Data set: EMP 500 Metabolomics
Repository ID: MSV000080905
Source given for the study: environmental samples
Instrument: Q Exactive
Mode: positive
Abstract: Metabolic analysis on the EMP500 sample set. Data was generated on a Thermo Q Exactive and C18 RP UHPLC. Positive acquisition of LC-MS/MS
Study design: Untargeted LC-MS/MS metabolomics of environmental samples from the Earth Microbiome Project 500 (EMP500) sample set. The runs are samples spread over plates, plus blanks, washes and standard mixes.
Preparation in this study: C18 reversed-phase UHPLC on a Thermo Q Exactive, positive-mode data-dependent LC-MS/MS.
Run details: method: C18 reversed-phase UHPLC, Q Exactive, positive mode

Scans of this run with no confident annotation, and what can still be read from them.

Scan(Id=1, ParentMz=322.1503, Z="1+", RtSeconds=57, mzs=np.array([136.0618,137.0594,322.1507,104.1069,184.0734,161.0462,84.0445,79.0543,86.0962,70.0655,193.8074,109.0649,282.9784,250.2394,72.0809,152.0562]), intensities=np.array([999,254,180,77,40,39,35,35,33,28,26,24,24,23,23,21]), annotation=["C5H6N5+ (loss of C9H14O4)","C8H9O2+ (loss of C6H11N5O2)","precursor","C5H14NO+","","","","","","","","","","","",""])
Result: C14H20N5O4+; most likely C14H19N5O4 as [M+H]+. No structure assigned.
Structure candidates for C14H19N5O4 [M+H]+, most likely first: 0.22 famciclovir, CC(=O)OCC(CCn1cnc2c[nH]c(=N)nc21)COC(C)=O | 0.05 CC(C)C(=O)Nc1ncnc2c1ncn2C1CC(O)C(CO)O1 | 0.03 CCCC(=O)Nc1ncnc2c1ncn2C1CC(O)C(CO)O1 (in silico) | 0.70 other

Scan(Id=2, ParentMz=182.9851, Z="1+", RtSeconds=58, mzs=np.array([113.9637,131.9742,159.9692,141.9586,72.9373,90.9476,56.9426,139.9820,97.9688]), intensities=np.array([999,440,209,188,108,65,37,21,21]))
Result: Likely inorganic or metal-containing ion.

Scan(Id=3, ParentMz=239.1488, Z="1+", RtSeconds=58, mzs=np.array([89.0597,133.0859,195.1227,239.1493,73.0287,134.0967,192.1016,177.1126,107.0703,151.0965,87.0440,137.0462,90.0629,221.1389]), intensities=np.array([999,390,113,80,65,42,38,35,33,29,28,22,21,21]), annotation=["C4H9O2+ (loss of C6H14O4)","C6H13O3+ (loss of C4H10O3)","C8H19O5+ (loss of C2H4O)","precursor","C3H5O2+ (loss of C7H18O4)","","","","","","","","",""])
Result: [M+H]+ of C10H22O6, probably pentaethylene glycol, OCCOCCOCCOCCOCCO. Class: Organooxygen compounds.
Structure candidates for C10H22O6 [M+H]+, most likely first: 0.86 pentaethylene glycol, OCCOCCOCCOCCOCCO | 0.14 other

Scan(Id=4, ParentMz=327.2000, Z="1+", RtSeconds=59, mzs=np.array([89.0597,133.0859,177.1122,283.1745,73.0286,87.0442,327.2011,184.0736,107.0703,70.0654,281.8988]), intensities=np.array([999,569,115,112,98,61,53,34,33,31,20]), annotation=["C4H9O2+","C6H13O3+ (loss of C8H18O5)","C8H17O4+ (loss of C6H14O4)","C12H27O7+ (loss of C2H4O)","C3H5O2+","C4H7O2+","precursor","","","",""])
Result: [M+H]+ of C14H30O8, probably heptaethylene glycol, OCCOCCOCCOCCOCCOCCOCCO.
Structure candidates for C14H30O8 [M+H]+, most likely first: 0.74 heptaethylene glycol, OCCOCCOCCOCCOCCOCCOCCO | 0.26 other

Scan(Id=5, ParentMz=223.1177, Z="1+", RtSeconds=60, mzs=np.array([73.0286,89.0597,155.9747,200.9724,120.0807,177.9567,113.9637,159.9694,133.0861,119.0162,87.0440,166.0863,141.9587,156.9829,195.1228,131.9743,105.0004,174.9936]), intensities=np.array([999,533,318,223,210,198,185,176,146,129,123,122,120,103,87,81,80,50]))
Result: By mass alone: 133.0861 C6H13O3+, 120.0807 C8H10N+, 89.0597 C4H9O2+, 87.0440 C4H7O2+, 73.0286 C3H5O2+. Often a marker: 120.0807 (phenylalanine immonium), 89.0597 (polyethylene glycol unit); isomers are possible.

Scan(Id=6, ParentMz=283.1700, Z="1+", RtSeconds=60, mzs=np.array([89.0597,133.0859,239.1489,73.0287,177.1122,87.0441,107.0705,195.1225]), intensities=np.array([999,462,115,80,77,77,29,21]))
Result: By mass alone: 89.0597 C4H9O2+, 87.0441 C4H7O2+, 73.0287 C3H5O2+. Often a marker: 89.0597 (polyethylene glycol unit); isomers are possible.

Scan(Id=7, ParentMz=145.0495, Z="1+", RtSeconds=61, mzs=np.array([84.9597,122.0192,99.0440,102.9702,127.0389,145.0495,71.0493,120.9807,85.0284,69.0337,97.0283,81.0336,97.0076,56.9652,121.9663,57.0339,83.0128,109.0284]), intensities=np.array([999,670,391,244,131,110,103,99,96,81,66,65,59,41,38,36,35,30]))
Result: Ion formula probably C6H9O4+. Much of the strong signal is not assigned to this ion.

Scan(Id=8, ParentMz=432.2805, Z="1+", RtSeconds=61, mzs=np.array([89.0597,133.0861,177.1124,415.2551,72.0814,87.0442,70.0656,283.1746,86.0968,398.1045]), intensities=np.array([999,641,159,127,92,38,36,33,28,27]), annotation=["C4H9O2+","C6H13O3+","C8H17O4+","C18H39O10+ (loss of NH3)","","","","","",""])
Result: [M+NH4]+ of C18H38O10, probably Nonaethylene glycol, OCCOCCOCCOCCOCCOCCOCCOCCOCCO. Class: Organooxygen compounds.
Structure candidates for C18H38O10 [M+NH4]+, most likely first: 0.87 Nonaethylene glycol, OCCOCCOCCOCCOCCOCCOCCOCCOCCO | 0.13 other
